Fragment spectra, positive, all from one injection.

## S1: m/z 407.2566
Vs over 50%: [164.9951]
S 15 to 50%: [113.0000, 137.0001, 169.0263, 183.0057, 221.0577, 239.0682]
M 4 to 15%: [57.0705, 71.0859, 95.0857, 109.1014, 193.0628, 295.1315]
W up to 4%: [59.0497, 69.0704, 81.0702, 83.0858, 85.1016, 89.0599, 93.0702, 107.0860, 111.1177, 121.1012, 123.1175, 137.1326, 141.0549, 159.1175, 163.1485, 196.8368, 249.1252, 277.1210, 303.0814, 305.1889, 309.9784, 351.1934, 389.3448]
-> Ion formula probably C25H36NaO3+. This ion alone may not settle the call. Estimated probability 0.72. RT 6.7 min.

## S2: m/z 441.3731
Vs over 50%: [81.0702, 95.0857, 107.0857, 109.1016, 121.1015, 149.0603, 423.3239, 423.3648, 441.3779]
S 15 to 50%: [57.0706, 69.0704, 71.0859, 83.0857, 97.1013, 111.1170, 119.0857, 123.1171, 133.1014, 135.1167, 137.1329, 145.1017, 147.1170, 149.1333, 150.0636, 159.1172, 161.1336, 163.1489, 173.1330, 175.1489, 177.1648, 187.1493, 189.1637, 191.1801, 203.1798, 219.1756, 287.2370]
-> Fragment formulas: 149.0603 C9H9O2+, 121.1015 C9H13+, 109.1016 C8H13+, 107.0857 C8H11+, 95.0857 C7H11+, 81.0702 C6H9+. Likely formula C30H48O2 ([M+H]+, ion C30H49O2+). Class: Prenol lipids. Estimated probability 0.81. RT 6.9 min.
Chance of each structure for C30H48O2 [M+H]+: allobetulone, CC1(C)CCC23CCC4(C)C(CCC5C6(C)CCC(=O)C(C)(C)C6CCC54C)C2C1OC3 0.08 | Canophyllal, CC1C(=O)CCC2C1(C)CCC1C2(C)CCC2(C)C3CC(C)(C)CCC3(C=O)CCC12C 0.06 | other 0.86

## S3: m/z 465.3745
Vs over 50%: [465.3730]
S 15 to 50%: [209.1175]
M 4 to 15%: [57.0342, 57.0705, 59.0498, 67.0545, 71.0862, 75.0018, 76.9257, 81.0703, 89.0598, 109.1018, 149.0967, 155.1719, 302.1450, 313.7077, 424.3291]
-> Fragments with one fitting formula: 89.0598 C4H9O2+, 71.0862 C5H11+, 59.0498 C3H7O+. Often a marker: 89.0598 (polyethylene glycol unit); isomers are possible. RT 7.0 min.

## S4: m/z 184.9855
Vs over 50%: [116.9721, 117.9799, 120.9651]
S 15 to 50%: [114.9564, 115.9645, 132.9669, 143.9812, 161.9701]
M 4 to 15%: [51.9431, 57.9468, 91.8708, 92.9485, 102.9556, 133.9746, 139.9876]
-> Reads as inorganic or metal-containing ion. Estimated probability 0.80. RT 7.8 min.

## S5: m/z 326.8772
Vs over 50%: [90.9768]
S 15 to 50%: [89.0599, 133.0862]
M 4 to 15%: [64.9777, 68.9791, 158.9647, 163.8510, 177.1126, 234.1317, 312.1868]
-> Reads as inorganic or metal-containing ion. Estimated probability 0.80. RT 10.2 min.

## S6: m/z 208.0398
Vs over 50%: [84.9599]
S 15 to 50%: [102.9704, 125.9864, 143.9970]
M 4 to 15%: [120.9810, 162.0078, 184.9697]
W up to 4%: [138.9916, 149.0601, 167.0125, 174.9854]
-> Probably not a sample metabolite as such: calcium adduct ion, CaC7H10N3O2+. Estimated probability 0.80. RT 10.4 min.

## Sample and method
Sample origin: Homo sapiens
MS platform: Q Exactive
Study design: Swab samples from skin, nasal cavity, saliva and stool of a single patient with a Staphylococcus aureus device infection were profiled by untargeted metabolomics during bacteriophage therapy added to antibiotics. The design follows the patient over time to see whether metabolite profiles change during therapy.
Sample metadata: extract: methanol-water (4:1); material: saliva swab; method: C18 reverse phase, positive ESI, Q Exactive; treatment: bacteriophage therapy with antibiotics; time: day 22; clinical group: Staphylococcus aureus device infection
Project: Bacteriophage
Keywords: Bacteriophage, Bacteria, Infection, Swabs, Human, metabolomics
